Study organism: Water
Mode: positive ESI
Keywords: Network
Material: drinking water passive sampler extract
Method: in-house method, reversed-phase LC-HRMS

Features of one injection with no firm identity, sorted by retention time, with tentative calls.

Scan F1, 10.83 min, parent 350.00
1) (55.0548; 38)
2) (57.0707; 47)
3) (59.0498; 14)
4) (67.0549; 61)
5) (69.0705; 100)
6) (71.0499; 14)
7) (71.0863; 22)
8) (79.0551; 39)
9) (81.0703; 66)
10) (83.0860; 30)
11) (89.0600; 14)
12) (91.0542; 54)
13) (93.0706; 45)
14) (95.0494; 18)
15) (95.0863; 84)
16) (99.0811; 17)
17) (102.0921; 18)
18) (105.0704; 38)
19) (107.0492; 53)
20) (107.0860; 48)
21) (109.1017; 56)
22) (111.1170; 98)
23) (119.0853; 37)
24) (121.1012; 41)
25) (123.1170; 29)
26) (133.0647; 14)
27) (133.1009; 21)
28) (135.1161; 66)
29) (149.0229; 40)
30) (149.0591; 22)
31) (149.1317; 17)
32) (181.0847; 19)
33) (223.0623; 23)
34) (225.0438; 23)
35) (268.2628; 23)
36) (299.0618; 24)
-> By mass alone: 123.1170 C9H15+, 119.0853 C9H11+, 111.1170 C8H15+, 109.1017 C8H13+, 107.0860 C8H11+, 107.0492 C7H7O+, 95.0494 C6H7O+, 91.0542 C7H7+, 89.0600 C4H9O2+, 83.0860 C6H11+, 81.0703 C6H9+. Often a marker: 91.0542 (benzyl or tropylium); isomers are possible.

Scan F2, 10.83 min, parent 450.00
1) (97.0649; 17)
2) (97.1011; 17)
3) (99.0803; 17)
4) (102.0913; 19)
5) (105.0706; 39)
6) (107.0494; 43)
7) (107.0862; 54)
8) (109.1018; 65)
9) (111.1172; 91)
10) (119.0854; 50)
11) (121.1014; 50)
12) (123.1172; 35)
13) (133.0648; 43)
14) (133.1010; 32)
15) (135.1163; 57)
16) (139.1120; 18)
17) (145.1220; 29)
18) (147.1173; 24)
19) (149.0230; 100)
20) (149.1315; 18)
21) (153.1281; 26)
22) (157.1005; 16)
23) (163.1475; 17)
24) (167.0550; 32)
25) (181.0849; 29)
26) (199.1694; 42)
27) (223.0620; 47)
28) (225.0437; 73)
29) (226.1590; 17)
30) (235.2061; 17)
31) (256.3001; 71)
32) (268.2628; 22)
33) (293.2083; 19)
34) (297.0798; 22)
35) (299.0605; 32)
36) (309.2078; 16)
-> By mass alone: 147.1173 C11H15+, 145.1220 C8H17O2+, 139.1120 C9H15O+, 123.1172 C9H15+, 119.0854 C9H11+, 111.1172 C8H15+, 107.0494 C7H7O+, 102.0913 C5H12NO+, 99.0803 C6H11O+, 97.1011 C7H13+, 97.0649 C6H9O+.

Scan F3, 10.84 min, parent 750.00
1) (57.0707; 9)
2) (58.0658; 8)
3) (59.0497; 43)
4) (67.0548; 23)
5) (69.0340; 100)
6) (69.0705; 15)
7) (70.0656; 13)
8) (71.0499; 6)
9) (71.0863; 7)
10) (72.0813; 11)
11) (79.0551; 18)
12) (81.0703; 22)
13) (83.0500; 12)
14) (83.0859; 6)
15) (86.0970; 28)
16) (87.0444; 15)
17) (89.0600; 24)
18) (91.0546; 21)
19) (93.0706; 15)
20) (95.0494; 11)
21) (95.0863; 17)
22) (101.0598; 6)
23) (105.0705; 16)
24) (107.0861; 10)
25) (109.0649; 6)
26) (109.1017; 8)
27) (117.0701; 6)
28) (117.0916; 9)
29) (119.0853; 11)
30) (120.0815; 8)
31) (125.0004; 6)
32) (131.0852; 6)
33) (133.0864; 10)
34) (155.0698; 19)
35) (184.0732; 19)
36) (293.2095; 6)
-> By mass alone: 119.0853 C9H11+, 117.0701 C9H9+, 109.1017 C8H13+, 109.0649 C7H9O+, 107.0861 C8H11+, 101.0598 C5H9O2+, 95.0494 C6H7O+, 91.0546 C7H7+, 89.0600 C4H9O2+, 87.0444 C4H7O2+, 83.0859 C6H11+, 81.0703 C6H9+, 72.0813 C4H10N+, 70.0656 C4H8N+. Often a marker: 91.0546 (benzyl or tropylium), 89.0600 (polyethylene glycol unit); isomers are possible.
